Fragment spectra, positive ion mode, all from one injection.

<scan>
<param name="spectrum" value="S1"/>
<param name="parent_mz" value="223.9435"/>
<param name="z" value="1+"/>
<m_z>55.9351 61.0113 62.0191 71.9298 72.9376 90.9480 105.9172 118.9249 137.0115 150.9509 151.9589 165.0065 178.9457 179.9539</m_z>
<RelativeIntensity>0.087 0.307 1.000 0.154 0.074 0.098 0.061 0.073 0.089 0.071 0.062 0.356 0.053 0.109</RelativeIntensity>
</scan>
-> Likely inorganic or metal-containing ion. Estimated probability 0.80. Retention 0.9 min.

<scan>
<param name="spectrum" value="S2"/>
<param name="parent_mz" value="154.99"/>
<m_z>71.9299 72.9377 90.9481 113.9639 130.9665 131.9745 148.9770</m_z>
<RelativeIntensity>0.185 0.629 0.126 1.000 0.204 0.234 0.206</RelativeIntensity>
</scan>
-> Likely inorganic or metal-containing ion. Estimated probability 0.80. Retention 0.8 min.

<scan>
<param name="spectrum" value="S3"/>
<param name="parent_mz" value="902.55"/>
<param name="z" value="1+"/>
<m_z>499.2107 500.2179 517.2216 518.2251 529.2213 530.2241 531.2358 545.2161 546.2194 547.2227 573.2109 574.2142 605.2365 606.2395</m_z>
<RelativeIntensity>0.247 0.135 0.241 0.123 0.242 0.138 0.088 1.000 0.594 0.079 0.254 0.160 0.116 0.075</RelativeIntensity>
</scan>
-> C55H73N4O7+; most likely C55H72N4O7 as [M+H]+. No structure assigned. What was isolated is the M+1 isotope of that ion. Estimated probability 0.80. Retention 0.8 min.

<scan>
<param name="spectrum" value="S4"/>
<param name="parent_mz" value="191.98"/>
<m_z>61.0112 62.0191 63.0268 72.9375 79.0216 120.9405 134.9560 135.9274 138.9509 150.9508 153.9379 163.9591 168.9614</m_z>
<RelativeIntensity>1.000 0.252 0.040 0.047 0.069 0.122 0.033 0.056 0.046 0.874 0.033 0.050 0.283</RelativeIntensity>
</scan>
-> Likely inorganic or metal-containing ion. Estimated probability 0.80. Retention 0.9 min.

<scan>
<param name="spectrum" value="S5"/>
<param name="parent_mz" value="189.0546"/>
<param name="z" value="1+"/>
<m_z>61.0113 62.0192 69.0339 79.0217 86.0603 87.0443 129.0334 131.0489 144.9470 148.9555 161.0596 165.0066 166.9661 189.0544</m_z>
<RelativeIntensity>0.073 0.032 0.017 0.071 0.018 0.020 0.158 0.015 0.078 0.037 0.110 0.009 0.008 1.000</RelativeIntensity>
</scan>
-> Low-mass fragments fit 86.0603 C4H8NO+. Retention 0.9 min.

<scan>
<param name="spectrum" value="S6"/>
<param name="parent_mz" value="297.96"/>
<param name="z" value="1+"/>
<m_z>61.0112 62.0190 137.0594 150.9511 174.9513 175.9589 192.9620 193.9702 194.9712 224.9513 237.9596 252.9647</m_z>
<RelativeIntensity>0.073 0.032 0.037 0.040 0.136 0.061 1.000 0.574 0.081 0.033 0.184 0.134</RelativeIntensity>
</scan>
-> Likely inorganic or metal-containing ion. Estimated probability 0.80. Retention 0.9 min.

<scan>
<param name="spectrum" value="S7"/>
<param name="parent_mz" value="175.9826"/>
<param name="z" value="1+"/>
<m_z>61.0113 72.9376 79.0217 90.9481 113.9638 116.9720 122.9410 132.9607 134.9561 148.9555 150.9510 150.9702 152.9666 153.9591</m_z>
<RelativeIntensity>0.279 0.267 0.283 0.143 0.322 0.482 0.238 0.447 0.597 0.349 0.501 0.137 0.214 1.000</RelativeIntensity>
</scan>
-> Likely inorganic or metal-containing ion. Estimated probability 0.80. Retention 0.9 min.

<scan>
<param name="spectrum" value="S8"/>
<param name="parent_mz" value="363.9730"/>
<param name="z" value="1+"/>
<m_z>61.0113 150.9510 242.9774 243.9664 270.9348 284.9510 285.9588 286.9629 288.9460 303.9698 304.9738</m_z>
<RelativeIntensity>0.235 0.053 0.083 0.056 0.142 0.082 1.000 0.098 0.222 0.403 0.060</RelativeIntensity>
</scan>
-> Likely inorganic or metal-containing ion. Estimated probability 0.80. Retention 0.9 min.

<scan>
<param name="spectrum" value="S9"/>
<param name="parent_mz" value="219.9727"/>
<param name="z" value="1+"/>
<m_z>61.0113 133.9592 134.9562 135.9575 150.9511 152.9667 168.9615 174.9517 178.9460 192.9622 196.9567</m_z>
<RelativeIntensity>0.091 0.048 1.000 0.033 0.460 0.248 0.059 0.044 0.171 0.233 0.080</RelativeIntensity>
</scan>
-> Likely inorganic or metal-containing ion. Estimated probability 0.80. Retention 0.8 min.

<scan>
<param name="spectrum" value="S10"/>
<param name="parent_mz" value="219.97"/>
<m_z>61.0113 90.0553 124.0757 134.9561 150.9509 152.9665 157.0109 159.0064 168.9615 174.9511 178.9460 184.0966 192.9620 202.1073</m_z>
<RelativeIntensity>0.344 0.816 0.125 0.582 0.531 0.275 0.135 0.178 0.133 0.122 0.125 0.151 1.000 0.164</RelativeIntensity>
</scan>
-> Likely inorganic or metal-containing ion. A better scan would help confirm this. Estimated probability 0.78. Retention 0.9 min.

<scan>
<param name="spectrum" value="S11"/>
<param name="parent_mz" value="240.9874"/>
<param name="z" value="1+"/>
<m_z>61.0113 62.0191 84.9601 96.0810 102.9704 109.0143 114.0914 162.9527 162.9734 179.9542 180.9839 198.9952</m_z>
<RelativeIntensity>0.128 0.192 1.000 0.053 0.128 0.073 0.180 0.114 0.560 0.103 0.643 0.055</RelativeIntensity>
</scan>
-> Likely inorganic or metal-containing ion. A better scan would help confirm this. Estimated probability 0.78. Retention 1.0 min.

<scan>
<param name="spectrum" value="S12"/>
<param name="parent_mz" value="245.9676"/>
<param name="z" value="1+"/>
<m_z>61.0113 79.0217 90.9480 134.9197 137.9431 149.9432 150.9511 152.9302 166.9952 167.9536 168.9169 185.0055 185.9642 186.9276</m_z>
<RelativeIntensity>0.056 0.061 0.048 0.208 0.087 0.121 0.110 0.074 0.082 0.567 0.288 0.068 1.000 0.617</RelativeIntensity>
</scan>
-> Likely inorganic or metal-containing ion. Estimated probability 0.80. Retention 0.9 min.

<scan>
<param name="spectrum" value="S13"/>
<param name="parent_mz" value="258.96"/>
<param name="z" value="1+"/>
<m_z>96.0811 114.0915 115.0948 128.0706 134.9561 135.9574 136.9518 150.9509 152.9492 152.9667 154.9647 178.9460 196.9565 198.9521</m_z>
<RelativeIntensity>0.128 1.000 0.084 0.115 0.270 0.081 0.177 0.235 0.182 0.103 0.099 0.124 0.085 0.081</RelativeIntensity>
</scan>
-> Likely inorganic or metal-containing ion. A better scan would help confirm this. Estimated probability 0.78. Retention 0.9 min.

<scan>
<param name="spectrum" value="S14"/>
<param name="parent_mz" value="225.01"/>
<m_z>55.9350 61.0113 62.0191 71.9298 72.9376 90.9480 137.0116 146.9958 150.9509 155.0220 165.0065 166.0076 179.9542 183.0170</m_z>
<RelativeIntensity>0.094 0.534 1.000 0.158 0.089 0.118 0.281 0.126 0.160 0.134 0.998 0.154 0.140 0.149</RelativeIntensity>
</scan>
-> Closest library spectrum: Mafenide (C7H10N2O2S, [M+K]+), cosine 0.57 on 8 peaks; too weak to name it. Retention 0.9 min.

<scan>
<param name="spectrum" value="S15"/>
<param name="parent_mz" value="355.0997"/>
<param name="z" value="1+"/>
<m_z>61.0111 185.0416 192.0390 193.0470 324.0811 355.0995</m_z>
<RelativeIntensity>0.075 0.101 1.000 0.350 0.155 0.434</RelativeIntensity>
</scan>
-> Unassigned. Retention 0.9 min.

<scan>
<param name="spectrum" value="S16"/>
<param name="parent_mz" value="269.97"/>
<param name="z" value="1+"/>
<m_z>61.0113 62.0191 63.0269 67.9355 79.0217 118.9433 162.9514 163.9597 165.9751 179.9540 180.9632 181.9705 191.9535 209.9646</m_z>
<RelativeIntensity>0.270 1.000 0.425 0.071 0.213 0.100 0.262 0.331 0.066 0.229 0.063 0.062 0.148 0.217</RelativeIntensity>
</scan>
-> Likely inorganic or metal-containing ion. Estimated probability 0.80. Retention 0.9 min.

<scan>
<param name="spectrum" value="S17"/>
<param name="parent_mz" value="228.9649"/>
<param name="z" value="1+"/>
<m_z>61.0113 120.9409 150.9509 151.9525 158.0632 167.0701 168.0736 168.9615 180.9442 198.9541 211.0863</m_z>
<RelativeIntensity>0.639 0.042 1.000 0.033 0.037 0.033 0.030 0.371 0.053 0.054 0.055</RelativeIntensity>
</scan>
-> Likely inorganic or metal-containing ion. Estimated probability 0.80. Retention 0.9 min.

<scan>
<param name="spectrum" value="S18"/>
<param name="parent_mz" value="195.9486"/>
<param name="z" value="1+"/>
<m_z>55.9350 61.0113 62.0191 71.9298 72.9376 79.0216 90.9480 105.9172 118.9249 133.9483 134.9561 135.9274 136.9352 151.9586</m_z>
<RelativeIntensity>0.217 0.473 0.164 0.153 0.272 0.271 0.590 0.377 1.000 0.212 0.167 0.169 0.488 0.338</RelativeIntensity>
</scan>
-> Likely inorganic or metal-containing ion. Estimated probability 0.80. Retention 0.9 min.

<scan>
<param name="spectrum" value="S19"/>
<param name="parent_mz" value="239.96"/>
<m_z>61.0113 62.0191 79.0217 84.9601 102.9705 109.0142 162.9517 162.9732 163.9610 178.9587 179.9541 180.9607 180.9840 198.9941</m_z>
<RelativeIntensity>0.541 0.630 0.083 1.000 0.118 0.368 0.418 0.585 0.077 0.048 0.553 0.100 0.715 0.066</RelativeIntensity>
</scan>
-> Likely inorganic or metal-containing ion. Estimated probability 0.80. Retention 0.9 min.

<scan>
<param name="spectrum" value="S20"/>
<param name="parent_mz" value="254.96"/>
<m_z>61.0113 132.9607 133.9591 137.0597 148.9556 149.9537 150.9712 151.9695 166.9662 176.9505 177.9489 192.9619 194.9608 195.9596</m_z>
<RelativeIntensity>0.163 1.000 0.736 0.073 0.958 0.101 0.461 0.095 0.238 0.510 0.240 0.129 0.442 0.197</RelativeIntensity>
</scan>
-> Likely metal adduct ion. Estimated probability 0.58. Retention 0.9 min.

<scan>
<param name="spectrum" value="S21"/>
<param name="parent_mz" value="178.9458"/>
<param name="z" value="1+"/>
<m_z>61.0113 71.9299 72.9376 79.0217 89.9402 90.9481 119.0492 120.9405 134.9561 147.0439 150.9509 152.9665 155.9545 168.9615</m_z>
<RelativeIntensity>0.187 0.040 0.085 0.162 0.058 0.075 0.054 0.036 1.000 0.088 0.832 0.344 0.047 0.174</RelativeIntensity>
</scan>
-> Likely inorganic or metal-containing ion. Estimated probability 0.80. Retention 1.0 min.

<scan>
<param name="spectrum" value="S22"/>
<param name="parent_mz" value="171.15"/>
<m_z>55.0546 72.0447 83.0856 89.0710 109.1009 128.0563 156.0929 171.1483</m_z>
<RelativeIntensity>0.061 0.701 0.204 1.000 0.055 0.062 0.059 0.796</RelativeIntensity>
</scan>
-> Low-mass fragments fit 89.0710 C3H9N2O+, 83.0856 C6H11+, 72.0447 C3H6NO+, 55.0546 C4H7+. Retention 0.8 min.

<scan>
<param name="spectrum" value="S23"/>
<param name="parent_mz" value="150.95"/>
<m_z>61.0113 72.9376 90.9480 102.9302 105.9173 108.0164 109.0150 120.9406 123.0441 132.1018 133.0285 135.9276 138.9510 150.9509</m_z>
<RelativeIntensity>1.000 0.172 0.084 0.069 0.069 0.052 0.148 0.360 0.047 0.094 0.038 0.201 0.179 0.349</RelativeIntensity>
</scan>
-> Likely inorganic or metal-containing ion. Estimated probability 0.80. Retention 1.0 min.

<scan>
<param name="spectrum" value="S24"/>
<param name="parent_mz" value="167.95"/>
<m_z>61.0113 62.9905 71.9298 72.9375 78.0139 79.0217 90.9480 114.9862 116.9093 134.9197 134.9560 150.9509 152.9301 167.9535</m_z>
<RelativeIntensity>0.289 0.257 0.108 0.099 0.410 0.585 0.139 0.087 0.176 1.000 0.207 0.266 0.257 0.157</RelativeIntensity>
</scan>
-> Likely inorganic or metal-containing ion. Estimated probability 0.80. Retention 0.9 min.

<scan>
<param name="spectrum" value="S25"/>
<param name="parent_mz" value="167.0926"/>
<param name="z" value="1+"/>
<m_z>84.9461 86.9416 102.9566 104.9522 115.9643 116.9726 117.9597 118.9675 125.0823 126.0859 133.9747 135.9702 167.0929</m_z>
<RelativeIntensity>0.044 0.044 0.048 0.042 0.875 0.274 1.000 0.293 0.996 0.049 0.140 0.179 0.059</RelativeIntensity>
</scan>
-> Likely inorganic or metal-containing ion. Estimated probability 0.80. Retention 0.8 min.

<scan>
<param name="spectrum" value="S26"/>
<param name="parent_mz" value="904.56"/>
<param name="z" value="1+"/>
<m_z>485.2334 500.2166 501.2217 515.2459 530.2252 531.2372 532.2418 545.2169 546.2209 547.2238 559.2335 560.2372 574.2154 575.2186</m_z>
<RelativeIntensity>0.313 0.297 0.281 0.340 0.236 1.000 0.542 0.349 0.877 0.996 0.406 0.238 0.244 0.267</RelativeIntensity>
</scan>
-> Tentative composition C55H75N4O7+. What was isolated is the M+1 isotope of that ion. Estimated probability 0.69. Retention 0.8 min.

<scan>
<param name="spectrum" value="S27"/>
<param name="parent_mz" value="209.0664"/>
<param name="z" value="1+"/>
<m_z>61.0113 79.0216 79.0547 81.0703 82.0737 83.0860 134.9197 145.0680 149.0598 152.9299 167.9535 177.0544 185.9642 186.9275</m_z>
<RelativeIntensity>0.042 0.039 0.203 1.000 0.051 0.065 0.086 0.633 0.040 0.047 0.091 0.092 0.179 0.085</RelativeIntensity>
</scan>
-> Unassigned. Retention 0.9 min.

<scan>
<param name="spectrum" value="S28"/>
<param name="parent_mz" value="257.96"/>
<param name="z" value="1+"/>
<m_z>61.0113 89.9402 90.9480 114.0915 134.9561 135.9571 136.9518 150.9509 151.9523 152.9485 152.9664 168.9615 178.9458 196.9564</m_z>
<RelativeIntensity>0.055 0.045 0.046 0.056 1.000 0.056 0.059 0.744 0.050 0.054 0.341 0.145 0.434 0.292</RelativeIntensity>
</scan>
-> Likely inorganic or metal-containing ion. Estimated probability 0.80. Retention 0.9 min.

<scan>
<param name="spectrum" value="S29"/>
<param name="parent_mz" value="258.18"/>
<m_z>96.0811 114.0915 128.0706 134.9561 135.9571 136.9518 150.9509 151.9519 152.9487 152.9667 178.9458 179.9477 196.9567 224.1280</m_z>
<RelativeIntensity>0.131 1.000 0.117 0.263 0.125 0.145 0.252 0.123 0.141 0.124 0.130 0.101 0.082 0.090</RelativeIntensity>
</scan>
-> Low-mass fragments fit 96.0811 C6H10N+. Retention 0.9 min.

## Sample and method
Source: Euphorbiaceae
Instrument: Q-Exactive Plus
Preparation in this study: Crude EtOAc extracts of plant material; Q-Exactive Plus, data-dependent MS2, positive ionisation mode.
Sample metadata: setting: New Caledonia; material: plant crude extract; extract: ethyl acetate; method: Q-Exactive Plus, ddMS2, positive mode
Project: New Caledonian Euphorbiaceae part1
